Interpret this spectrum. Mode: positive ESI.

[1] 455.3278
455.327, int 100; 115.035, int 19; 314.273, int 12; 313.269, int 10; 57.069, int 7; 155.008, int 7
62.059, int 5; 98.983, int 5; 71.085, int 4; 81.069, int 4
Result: By mass alone: 71.085 C5H11+, 62.059 C2H8NO+, 57.069 C4H9+. RT 484 s.

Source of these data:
Organism: Mus musculus
Acquired on: Q Exactive
Study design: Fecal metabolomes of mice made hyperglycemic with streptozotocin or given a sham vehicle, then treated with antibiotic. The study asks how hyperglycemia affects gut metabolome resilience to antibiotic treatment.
Method: Q Exactive
Strain: C57BL/6J
Material: feces
Dataset: Hyperglycemic Gut Antibiotic Resilience
